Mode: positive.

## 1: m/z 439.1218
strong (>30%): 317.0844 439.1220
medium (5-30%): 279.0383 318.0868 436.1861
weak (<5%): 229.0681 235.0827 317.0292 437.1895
[M+Na]+ of C18H24O11; a weak lead is O=C(OC1OC(COC2OCC(O)C(O)C2O)C(O)C(O)C1O)c1ccccc1 or something close to it. Elutes at 2.7 min.
Assigned peaks: 439.1220: C18H24NaO11+ precursor; 317.0844: C11H18NaO9+ (loss of C7H6O2); 235.0827: C9H15O7+; 229.0681: C8H14NaO6+
Structure candidates for C18H24O11 [M+Na]+, most likely first: 0.31 O=C(OC1OC(COC2OCC(O)C(O)C2O)C(O)C(O)C1O)c1ccccc1; 0.05 Paeonicluside, O=Cc1ccccc1OC1OC(COC2OCC(O)C(O)C2O)C(O)C(O)C1O; 0.04 O=C(OC1OC(COC2OCC(O)(CO)C2O)C(O)C(O)C1O)c1ccccc1 (in silico); 0.60 other

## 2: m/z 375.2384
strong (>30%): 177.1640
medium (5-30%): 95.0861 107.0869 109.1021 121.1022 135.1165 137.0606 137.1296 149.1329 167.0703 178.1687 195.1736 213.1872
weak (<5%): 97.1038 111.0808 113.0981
[M+H]+ of C19H34O7; a weak lead is Tsangane L 3-glucoside, CC1=C(CCC(C)O)C(C)(C)CC(OC2OC(CO)C(O)C(O)C2O)C1 or something close to it. Likely class: Prenol lipids. Elutes at 3.7 min.
Assigned peaks: 177.1640: C13H21+ (loss of C6H14O7); 167.0703: C9H11O3+; 149.1329: C11H17+; 137.0606: C8H9O2+; 135.1165: C10H15+; 121.1022: C9H13+; 111.0808: C7H11O+; 109.1021: C8H13+; 95.0861: C7H11+
Structure candidates for C19H34O7 [M+H]+, most likely first: 0.33 Tsangane L 3-glucoside, CC1=C(CCC(C)O)C(C)(C)CC(OC2OC(CO)C(O)C(O)C2O)C1; 0.12 CC1=C(CCC(C)OC2OC(CO)C(O)C(O)C2O)C(C)(C)CC(O)C1; 0.55 other

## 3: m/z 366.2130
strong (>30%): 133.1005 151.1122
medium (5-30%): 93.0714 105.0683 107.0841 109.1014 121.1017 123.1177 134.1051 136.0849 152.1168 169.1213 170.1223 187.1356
Small ions: 151.1122 C10H15O+, 123.1177 C9H15+, 121.1017 C9H13+, 109.1014 C8H13+. Elutes at 3.5 min.

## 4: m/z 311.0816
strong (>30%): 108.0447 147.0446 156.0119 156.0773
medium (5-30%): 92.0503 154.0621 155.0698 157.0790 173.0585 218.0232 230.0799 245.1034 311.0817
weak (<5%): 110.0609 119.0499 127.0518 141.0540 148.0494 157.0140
Likely Sulfadimethoxine, COc1cc(NS(=O)(=O)c2ccc(N)cc2)nc(OC)n1 (C12H14N4O4S, [M+H]+). Likely class: Benzene and substituted derivatives. Elutes at 4.3 min.
Assigned peaks: 311.0817: C12H15N4O4S+ precursor; 245.1034: C12H13N4O2+ (loss of H2O2S); 218.0232: C6H8N3O4S+ (piece *S(=O)(=O)Nc1cc(OC)nc(OC)n1); 156.0773: C6H10N3O2+ (piece *Nc1cc(OC)nc(OC)n1); 156.0119: C6H6NO2S+ (piece *S(=O)(=O)c1ccc(N)cc1); 154.0621: C6H8N3O2+ (piece *Nc1cc(OC)nc(OC)n1); 147.0446: C9H7O2+ (loss of C3H8N4O2S); 119.0499: C8H7O+ (loss of C4H8N4O3S); 108.0447: C6H6NO+; 92.0503: C6H6N+ (piece *c1ccc(N)cc1)
Structure candidates for C12H14N4O4S [M+H]+, most likely first: 0.78 Sulfadimethoxine, COc1cc(NS(=O)(=O)c2ccc(N)cc2)nc(OC)n1; 0.09 sulphamoprine, COc1cc(OC)nc(NS(=O)(=O)c2ccc(N)cc2)n1; 0.05 Sulfadoxine, COc1ncnc(NS(=O)(=O)c2ccc(N)cc2)c1OC; 0.08 other

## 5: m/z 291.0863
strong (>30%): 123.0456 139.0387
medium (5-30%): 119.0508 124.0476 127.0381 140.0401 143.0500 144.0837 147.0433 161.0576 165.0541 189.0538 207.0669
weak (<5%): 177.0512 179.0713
Ion formula C15H15O6+; adduct and structure open. A better scan would help confirm this. Elutes at 3.1 min.

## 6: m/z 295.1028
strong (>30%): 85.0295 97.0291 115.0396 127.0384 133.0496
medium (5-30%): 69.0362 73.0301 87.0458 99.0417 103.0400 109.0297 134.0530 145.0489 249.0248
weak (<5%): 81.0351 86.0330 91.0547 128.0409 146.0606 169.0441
Losses from the precursor: C6H10O5 to 133.0496, C6H12O6 to 115.0396. Small ions: 115.0396 C5H7O3+, 97.0291 C5H5O2+. Elutes at 2.9 min.

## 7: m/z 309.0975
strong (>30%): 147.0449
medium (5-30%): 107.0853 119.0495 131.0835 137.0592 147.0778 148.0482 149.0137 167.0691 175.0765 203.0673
[M+H-H2O]+ of C15H18O8; a weak lead is O=C(C=Cc1ccc(O)cc1)OC1C(O)OC(CO)C(O)C1O or something close to it. Likely class: Cinnamic acids and derivatives. Elutes at 4.0 min.
Assigned peaks: 175.0765: C11H11O2+ (loss of C4H6O5); 147.0449: C9H7O2+ (loss of C6H10O5); 119.0495: C8H7O+ (loss of C7H10O6); 107.0853: C8H11+

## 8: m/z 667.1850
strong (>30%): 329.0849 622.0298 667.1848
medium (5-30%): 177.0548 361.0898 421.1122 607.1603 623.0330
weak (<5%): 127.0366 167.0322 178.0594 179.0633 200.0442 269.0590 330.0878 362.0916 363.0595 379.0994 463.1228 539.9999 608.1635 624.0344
Ion formula C28H36NaO17+; adduct and structure open. Likely class: Carboxylic acids and derivatives. A better scan would help confirm this. Elutes at 4.3 min.
Assigned peaks: 667.1848: C28H36NaO17+ precursor; 421.1122: C18H22NaO10+; 361.0898: C16H18NaO8+; 329.0849: C12H18NaO9+; 177.0548: C10H9O3+; 167.0322: C6H8NaO4+

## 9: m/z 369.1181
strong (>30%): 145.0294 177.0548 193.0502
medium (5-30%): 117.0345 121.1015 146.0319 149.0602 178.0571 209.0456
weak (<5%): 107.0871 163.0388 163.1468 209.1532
[M+H]+ of C17H20O9; best candidate, uncertain: 3-O-Feruloylquinic acid, COc1cc(C=CC(=O)OC2CC(O)(C(=O)O)CC(O)C2O)ccc1O. Likely class: Organooxygen compounds. Elutes at 2.4 min.
Assigned peaks: 209.0456: C10H9O5+ (loss of C7H12O4); 193.0502: C10H9O4+ (loss of C7H12O5); 177.0548: C10H9O3+ (loss of C7H12O6); 149.0602: C9H9O2+; 145.0294: C9H5O2+; 121.1015: C9H13+; 117.0345: C8H5O+
Structure candidates for C17H20O9 [M+H]+, most likely first: 0.52 3-O-Feruloylquinic acid, COc1cc(C=CC(=O)OC2CC(O)(C(=O)O)CC(O)C2O)ccc1O; 0.08 COc1ccc(C=CC(=O)OC2CC(O)(C(=O)O)CC(O)C2O)cc1O; 0.04 4-Feruloylquinic acid, COc1cc(C=CC(=O)OC2C(O)CC(O)(C(=O)O)CC2O)ccc1O; 0.36 other

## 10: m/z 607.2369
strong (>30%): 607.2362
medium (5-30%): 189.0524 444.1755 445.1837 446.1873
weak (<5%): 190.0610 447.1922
[M+Na]+ of C28H40O13; a weak lead is COc1cc(CC(CO)C(CO)Cc2cc(OC)c(OC3OC(CO)C(O)C(O)C3O)c(OC)c2)cc(OC)c1O or something close to it. Likely class: Lignan glycosides. Elutes at 3.7 min.
Assigned peaks: 607.2362: C28H40NaO13+ precursor; 445.1837: C22H30NaO8+ (loss of C6H10O5); 189.0524: C9H10NaO3+
Structure candidates for C28H40O13 [M+Na]+, most likely first: 0.41 COc1cc(CC(CO)C(CO)Cc2cc(OC)c(OC3OC(CO)C(O)C(O)C3O)c(OC)c2)cc(OC)c1O; 0.18 COc1cc(CC(CO)C(COC2OC(CO)C(O)C(O)C2O)Cc2cc(OC)c(O)c(OC)c2)cc(OC)c1O; 0.03 COCC(Cc1cc(OC)c(O)c(OC)c1)C(COC1OC(CO)C(O)C(O)C1O)Cc1cc(O)c(O)c(OC)c1; 0.38 other

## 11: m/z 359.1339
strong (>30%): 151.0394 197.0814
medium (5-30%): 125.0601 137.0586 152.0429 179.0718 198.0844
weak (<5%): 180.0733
[M+H]+ of C16H22O9; a weak lead is COc1cc(C(=O)CCOC2OC(CO)C(O)C(O)C2O)ccc1O or something close to it. Elutes at 2.6 min.
Assigned peaks: 197.0814: C10H13O4+ (loss of C6H10O5); 179.0718: C10H11O3+ (loss of C6H12O6); 151.0394: C8H7O3+; 125.0601: C7H9O2+
Structure candidates for C16H22O9 [M+H]+, most likely first: 0.15 COc1cc(C(=O)CCOC2OC(CO)C(O)C(O)C2O)ccc1O; 0.85 other

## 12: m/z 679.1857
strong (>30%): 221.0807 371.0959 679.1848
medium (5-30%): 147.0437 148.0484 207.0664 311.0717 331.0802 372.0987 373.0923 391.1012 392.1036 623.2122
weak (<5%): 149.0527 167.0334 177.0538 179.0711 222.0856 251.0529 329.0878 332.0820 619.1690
[M+Na]+ of C29H36O17; a weak lead is CC(=O)OCC1OC(OC2(COC(C)=O)OC(CO)C(O)C2OC(=O)C=Cc2ccc(O)cc2)C(O)C(OC(C)=O)C1OC(C)=O or something close to it. Likely class: Carboxylic acids and derivatives. Elutes at 4.6 min.
Assigned peaks: 679.1848: C29H36NaO17+ precursor; 619.1690: C29H31O15+ (loss of H5NaO2); 391.1012: C17H20NaO9+; 373.0923: C19H17O8+; 371.0959: C14H20NaO10+; 331.0802: C15H16NaO7+; 329.0878: C14H17O9+; 311.0717: C21H11O3+; 251.0529: C10H12NaO6+; 221.0807: C12H13O4+; 207.0664: C11H11O4+; 179.0711: C10H11O3+; 177.0538: C8H10NaO3+; 147.0437: C9H7O2+

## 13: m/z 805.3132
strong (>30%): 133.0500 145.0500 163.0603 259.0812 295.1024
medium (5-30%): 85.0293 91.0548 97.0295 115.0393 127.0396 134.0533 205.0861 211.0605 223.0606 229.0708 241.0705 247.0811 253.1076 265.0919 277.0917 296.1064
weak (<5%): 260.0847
Tentative composition C36H53O20+. Elutes at 3.0 min.
Assigned peaks: 295.1024: C11H19O9+; 265.0919: C10H17O8+; 259.0812: C11H15O7+; 253.1076: C13H17O5+; 241.0705: C11H13O6+; 229.0708: C10H13O6+; 223.0606: C11H11O5+; 211.0605: C10H11O5+; 205.0861: C12H13O3+; 163.0603: C6H11O5+; 145.0500: C6H9O4+; 133.0500: C5H9O4+; 127.0396: C6H7O3+; 115.0393: C5H7O3+; 97.0295: C5H5O2+; 91.0548: C7H7+; 85.0293: C4H5O2+

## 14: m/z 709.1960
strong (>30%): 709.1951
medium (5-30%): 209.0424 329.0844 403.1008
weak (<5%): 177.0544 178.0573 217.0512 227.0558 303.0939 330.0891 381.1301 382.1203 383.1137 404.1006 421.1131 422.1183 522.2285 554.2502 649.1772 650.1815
[M+Na]+ of C30H38O18; a weak lead is COc1cc(C=CC(=O)OC2C(O)C(CO)OC2(COC(C)=O)OC2OC(COC(C)=O)C(O)C(OC(C)=O)C2OC(C)=O)ccc1O or something close to it. Likely class: Carboxylic acids and derivatives. Elutes at 4.5 min.
Assigned peaks: 709.1951: C30H38NaO18+ precursor; 649.1772: C28H34NaO16+ (loss of C2H4O2); 403.1008: C18H20NaO9+; 329.0844: C12H18NaO9+; 303.0939: C9H19O11+; 209.0424: C8H10NaO5+; 177.0544: C10H9O3+
Structure candidates for C30H38O18 [M+Na]+, most likely first: 0.11 COc1cc(C=CC(=O)OCC2OC(COC(C)=O)(OC3OC(COC(C)=O)C(OC(C)=O)C(OC(C)=O)C3O)C(O)C2O)ccc1O (in silico); 0.08 COc1cc(C=CC(=O)OC2C(O)C(CO)OC2(COC(C)=O)OC2OC(COC(C)=O)C(O)C(OC(C)=O)C2OC(C)=O)ccc1O; 0.08 COc1cc(C=CC(=O)OCC2OC(COC(C)=O)(OC3OC(COC(C)=O)C(OC(C)=O)C(O)C3OC(C)=O)C(O)C2O)ccc1O; 0.73 other

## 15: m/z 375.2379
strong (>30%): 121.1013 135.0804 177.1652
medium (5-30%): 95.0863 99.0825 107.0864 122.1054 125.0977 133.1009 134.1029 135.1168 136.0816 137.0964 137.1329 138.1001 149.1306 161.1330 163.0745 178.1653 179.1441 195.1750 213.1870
[M+H]+ of C19H34O7; a weak lead is Tsangane L 3-glucoside, CC1=C(CCC(C)O)C(C)(C)CC(OC2OC(CO)C(O)C(O)C2O)C1 or something close to it. Likely class: Prenol lipids. Elutes at 3.9 min.
Assigned peaks: 195.1750: C13H23O+ (loss of C6H12O6); 179.1441: C12H19O+ (loss of C7H16O6); 177.1652: C13H21+ (loss of C6H14O7); 161.1330: C12H17+; 137.1329: C10H17+; 137.0964: C9H13O+; 135.1168: C10H15+; 135.0804: C9H11O+; 133.1009: C10H13+; 121.1013: C9H13+; 107.0864: C8H11+; 95.0863: C7H11+
Structure candidates for C19H34O7 [M+H]+, most likely first: 0.31 Tsangane L 3-glucoside, CC1=C(CCC(C)O)C(C)(C)CC(OC2OC(CO)C(O)C(O)C2O)C1; 0.12 CC1=C(CCC(C)OC2OC(CO)C(O)C(O)C2O)C(C)(C)CC(O)C1; 0.57 other

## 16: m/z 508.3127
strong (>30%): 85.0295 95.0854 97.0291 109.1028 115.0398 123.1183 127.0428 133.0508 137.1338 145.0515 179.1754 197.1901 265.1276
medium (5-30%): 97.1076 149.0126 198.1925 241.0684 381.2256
Small ions: 145.0515 C7H5N4+, 133.0508 C6H5N4+, 115.0398 C5H7O3+, 97.0291 C5H5O2+, 95.0854 C7H11+. Elutes at 5.2 min.

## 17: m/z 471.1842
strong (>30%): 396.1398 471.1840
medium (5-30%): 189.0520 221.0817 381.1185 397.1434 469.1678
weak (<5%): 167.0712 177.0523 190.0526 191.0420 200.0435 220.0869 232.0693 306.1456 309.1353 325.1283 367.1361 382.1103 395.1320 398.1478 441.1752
Tentative composition C20H32NaO11+. The call may need more than this one scan. Elutes at 3.3 min.
Assigned peaks: 471.1840: C20H32NaO11+ precursor; 441.1752: C19H30NaO10+ (loss of CH2O); 396.1398: C17H25NaO9+•; 395.1320: C17H24NaO9+ (loss of C3H8O2); 325.1283: C16H21O7+ (loss of C4H11NaO4); 309.1353: C16H21O6+ (loss of C4H11NaO5); 221.0817: C12H13O4+; 189.0520: C9H10NaO3+
Structure candidates for C20H32O11 [M+Na]+, most likely first: 0.14 COc1cc(OC(CO)COC2OC(CO)C(O)C(O)C2O)c(OC)cc1CCCO; 0.10 COc1cc(CCCO)cc(OC)c1OC(CO)COC1OC(CO)C(O)C(O)C1O (in silico); 0.76 other

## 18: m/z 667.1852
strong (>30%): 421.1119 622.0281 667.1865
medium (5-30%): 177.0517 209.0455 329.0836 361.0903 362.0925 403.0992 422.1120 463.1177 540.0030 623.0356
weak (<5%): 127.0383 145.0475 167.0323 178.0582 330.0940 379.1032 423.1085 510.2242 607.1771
Ion formula C28H36NaO17+; adduct and structure open. Elutes at 4.2 min.

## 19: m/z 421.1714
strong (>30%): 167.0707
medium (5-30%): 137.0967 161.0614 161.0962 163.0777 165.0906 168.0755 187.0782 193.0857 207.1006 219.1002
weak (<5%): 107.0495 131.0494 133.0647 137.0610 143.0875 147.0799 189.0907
Tentative composition C18H29O11+. A better scan would help confirm this. Elutes at 3.7 min.
Assigned peaks: 193.0857: C11H13O3+; 167.0707: C9H11O3+; 165.0906: C10H13O2+; 161.0962: C11H13O+; 137.0967: C9H13O+

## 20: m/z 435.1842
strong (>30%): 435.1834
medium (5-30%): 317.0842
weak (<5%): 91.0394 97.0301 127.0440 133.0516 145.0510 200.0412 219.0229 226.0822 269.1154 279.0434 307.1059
Small ions: 145.0510 C7H5N4+, 133.0516 C6H5N4+, 91.0394 C3H7O3+. Elutes at 2.7 min.

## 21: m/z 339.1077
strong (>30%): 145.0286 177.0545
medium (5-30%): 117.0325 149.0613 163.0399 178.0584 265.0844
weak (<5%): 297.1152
Likely formula C16H20O9 ([M+H-H2O]+, ion C16H19O8+). A better scan would help confirm this. Elutes at 3.3 min.
Assigned peaks: 177.0545: C10H9O3+ (loss of C6H10O5); 163.0399: C9H7O3+ (loss of C7H12O5); 145.0286: C9H5O2+ (loss of C7H14O6)
Structure candidates for C16H20O9 [M+H-H2O]+, most likely first: 0.17 HY-N2723, COc1cc(C=CC(=O)OCC2OC(O)C(O)C(O)C2O)ccc1O; 0.13 Feruloyl Hexoside, COc1cc(C=CC(=O)OC2OC(CO)C(O)C(O)C2O)ccc1O; 0.70 other

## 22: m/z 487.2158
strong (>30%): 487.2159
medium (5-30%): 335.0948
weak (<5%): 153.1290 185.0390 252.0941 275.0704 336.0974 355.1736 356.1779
Likely formula C21H36O11 ([M+Na]+, ion C21H36NaO11+). Elutes at 3.9 min.

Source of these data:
Source given for the study: food metagenome
Acquired on: maXis
Study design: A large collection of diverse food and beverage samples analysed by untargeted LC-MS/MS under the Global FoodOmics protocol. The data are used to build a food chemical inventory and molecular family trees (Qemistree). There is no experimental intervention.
Material: blenham apricot
Project: GFOP - subsets - Qemistree
Accession: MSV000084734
